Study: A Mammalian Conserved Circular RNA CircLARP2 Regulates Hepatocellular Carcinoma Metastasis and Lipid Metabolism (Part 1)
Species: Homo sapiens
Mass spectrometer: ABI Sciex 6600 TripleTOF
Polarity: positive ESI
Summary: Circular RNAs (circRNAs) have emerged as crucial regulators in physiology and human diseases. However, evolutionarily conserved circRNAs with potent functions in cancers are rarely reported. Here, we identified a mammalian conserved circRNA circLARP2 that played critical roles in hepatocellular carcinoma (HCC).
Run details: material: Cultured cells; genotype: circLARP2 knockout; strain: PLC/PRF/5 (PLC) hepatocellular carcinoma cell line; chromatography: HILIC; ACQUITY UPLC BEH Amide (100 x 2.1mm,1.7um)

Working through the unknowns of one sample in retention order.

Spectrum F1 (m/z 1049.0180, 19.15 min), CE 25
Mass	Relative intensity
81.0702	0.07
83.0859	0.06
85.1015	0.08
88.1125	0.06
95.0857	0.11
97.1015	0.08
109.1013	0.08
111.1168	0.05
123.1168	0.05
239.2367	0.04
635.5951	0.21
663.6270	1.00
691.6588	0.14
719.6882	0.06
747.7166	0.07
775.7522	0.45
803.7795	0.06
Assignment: Ion formula C67H134NO6+; adduct and structure open.

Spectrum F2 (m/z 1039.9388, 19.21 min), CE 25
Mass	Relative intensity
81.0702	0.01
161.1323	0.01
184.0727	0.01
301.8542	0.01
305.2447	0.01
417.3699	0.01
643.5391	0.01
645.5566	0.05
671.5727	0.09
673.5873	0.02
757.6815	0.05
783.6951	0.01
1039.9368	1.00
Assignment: Small ions: 161.1323 C12H17+, 81.0702 C6H9+. No formula scored well. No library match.

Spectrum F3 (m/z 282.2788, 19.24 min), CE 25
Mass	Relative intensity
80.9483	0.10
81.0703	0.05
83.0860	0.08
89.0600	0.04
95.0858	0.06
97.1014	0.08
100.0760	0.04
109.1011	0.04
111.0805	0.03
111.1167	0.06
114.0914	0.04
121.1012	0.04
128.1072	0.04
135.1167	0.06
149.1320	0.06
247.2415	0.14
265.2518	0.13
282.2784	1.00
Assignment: A weak lead: FA 18:1 amide, C18H35NO, [M+H]+. Estimated probability 0.62.
Annotated peaks: 282.2784 C18H36NO+ precursor; 247.2415 C18H31+ (H2O + NH3 lost); 149.1320 C11H17+; 135.1167 C10H15+; 128.1072 C7H14NO+; 121.1012 C9H13+; 114.0914 C6H12NO+; 111.1167 C8H15+; 111.0805 C7H11O+; 109.1011 C8H13+; 100.0760 C5H10NO+; 97.1014 C7H13+; 95.0858 C7H11+; 83.0860 C6H11+; 81.0703 C6H9+

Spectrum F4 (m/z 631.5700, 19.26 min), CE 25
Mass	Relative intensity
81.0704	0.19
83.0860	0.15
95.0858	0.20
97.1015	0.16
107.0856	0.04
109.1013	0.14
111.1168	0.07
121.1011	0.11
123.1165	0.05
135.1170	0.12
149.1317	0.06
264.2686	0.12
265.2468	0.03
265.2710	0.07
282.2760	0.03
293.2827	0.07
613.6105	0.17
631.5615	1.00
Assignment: Small ions: 135.1170 C10H15+, 123.1165 C9H15+, 121.1011 C9H13+, 111.1168 C8H15+, 109.1013 C8H13+, 107.0856 C8H11+, 97.1015 C7H13+, 95.0858 C7H11+, 83.0860 C6H11+, 81.0704 C6H9+. No formula scored well. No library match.

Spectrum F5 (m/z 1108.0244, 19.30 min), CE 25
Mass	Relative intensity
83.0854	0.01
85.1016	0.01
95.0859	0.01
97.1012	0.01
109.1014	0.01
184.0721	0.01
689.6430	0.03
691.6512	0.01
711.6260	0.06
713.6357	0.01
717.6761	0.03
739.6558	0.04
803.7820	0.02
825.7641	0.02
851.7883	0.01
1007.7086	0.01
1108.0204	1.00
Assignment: Small ions: 109.1014 C8H13+, 97.1012 C7H13+, 95.0859 C7H11+, 85.1016 C6H13+, 83.0854 C6H11+. No formula scored well. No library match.

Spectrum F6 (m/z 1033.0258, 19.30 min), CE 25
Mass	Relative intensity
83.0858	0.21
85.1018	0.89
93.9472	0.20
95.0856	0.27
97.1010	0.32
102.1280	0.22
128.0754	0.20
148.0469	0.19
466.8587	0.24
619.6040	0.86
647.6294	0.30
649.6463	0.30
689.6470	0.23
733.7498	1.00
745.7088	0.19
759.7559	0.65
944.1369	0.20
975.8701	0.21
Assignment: Small ions: 102.1280 C6H16N+, 97.1010 C7H13+, 95.0856 C7H11+, 85.1018 C6H13+, 83.0858 C6H11+. No formula scored well. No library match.

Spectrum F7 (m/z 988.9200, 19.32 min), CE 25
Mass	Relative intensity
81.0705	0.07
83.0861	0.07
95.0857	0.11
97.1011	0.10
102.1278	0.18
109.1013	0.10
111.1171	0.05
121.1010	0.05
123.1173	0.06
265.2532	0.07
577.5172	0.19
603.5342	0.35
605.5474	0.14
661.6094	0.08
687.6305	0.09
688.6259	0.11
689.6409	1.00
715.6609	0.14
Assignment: Ion formula C63H122NO6+; adduct and structure open.

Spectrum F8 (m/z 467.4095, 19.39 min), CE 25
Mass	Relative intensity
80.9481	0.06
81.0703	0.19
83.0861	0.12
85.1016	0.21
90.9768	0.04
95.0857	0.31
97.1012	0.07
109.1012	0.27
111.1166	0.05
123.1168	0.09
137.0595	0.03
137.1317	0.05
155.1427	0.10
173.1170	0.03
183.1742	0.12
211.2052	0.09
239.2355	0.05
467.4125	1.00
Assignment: Ion formula probably C29H55O4+. Estimated probability 0.56.
Annotated peaks: 467.4125 C29H55O4+ precursor; 211.2052 C14H27O+; 183.1742 C12H23O+; 173.1170 C9H17O3+; 155.1427 C10H19O+; 137.1317 C10H17+; 137.0595 C8H9O2+; 123.1168 C9H15+; 111.1166 C8H15+; 109.1012 C8H13+; 97.1012 C7H13+; 95.0857 C7H11+; 85.1016 C6H13+; 83.0861 C6H11+; 81.0703 C6H9+

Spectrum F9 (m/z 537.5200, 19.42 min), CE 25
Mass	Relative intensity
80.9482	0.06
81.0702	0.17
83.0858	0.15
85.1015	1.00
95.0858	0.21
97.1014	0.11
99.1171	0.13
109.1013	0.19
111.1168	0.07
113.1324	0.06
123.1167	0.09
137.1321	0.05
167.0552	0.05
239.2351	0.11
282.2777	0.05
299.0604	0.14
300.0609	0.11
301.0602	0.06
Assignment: Small ions: 123.1167 C9H15+, 113.1324 C8H17+, 111.1168 C8H15+, 109.1013 C8H13+, 99.1171 C7H15+, 97.1014 C7H13+, 95.0858 C7H11+, 85.1015 C6H13+, 83.0858 C6H11+, 81.0702 C6H9+. No formula scored well. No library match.

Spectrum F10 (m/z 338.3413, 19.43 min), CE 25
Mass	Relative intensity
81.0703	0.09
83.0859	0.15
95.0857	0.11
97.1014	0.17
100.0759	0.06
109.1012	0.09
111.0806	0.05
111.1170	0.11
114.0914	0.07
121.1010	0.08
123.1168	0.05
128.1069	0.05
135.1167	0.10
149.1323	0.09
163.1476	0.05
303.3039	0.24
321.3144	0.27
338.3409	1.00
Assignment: Ion formula C22H44NO+; adduct and structure open. Class: Fatty Acyls. Estimated probability 1.00.
Annotated peaks: 338.3409 C22H44NO+ precursor; 163.1476 C12H19+; 149.1323 C11H17+; 135.1167 C10H15+; 128.1069 C7H14NO+; 123.1168 C9H15+; 121.1010 C9H13+; 114.0914 C6H12NO+; 111.1170 C8H15+; 111.0806 C7H11O+; 109.1012 C8H13+; 100.0759 C5H10NO+; 97.1014 C7H13+; 95.0857 C7H11+; 83.0859 C6H11+; 81.0703 C6H9+

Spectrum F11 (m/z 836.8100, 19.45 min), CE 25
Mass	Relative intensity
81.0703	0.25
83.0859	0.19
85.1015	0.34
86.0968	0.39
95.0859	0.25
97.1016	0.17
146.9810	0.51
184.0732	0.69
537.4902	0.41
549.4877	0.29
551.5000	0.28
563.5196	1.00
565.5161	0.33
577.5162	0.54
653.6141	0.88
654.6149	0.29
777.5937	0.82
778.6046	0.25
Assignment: Small ions: 97.1016 C7H13+, 95.0859 C7H11+, 86.0968 C5H12N+, 85.1015 C6H13+, 83.0859 C6H11+, 81.0703 C6H9+. No formula scored well. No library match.

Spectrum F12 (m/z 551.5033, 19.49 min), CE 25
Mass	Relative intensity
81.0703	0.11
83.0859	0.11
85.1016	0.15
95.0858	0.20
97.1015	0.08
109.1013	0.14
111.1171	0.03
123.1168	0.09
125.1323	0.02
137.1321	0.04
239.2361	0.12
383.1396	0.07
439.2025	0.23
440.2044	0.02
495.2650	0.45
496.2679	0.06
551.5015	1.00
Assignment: Ion formula C35H67O4+; adduct and structure open.

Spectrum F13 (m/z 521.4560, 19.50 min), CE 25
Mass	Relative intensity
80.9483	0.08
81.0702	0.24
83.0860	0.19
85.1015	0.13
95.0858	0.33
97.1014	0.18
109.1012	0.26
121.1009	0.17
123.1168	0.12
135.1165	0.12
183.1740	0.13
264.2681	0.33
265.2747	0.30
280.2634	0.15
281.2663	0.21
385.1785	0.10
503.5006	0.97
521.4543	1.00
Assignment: Small ions: 135.1165 C10H15+, 123.1168 C9H15+, 121.1009 C9H13+, 109.1012 C8H13+, 97.1014 C7H13+, 95.0858 C7H11+, 85.1015 C6H13+, 83.0860 C6H11+, 81.0702 C6H9+. No formula scored well. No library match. The spectrum may be mixed.

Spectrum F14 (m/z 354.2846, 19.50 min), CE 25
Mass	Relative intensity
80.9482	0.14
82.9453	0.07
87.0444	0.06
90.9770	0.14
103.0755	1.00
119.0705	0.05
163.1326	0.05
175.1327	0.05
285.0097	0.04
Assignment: Ion formula probably C17H40NO6+. Estimated probability 0.67.
Candidates for C17H36O6 [M+NH4]+, with the chance of each: CCCCOCCOCCOCOCCOCCOCCCC, p=0.33; something else, p=0.67
Annotated peaks: 175.1327 C9H19O3+; 163.1326 C8H19O3+; 119.0705 C5H11O3+; 103.0755 C5H11O2+; 87.0444 C4H7O2+

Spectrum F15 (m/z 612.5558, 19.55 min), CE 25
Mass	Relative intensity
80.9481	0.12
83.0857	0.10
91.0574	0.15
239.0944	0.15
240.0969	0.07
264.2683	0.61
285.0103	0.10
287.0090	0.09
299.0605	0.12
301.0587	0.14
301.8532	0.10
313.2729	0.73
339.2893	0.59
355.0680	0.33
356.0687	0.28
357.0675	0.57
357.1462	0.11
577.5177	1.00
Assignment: Ion formula C37H74NO5+; adduct and structure open.
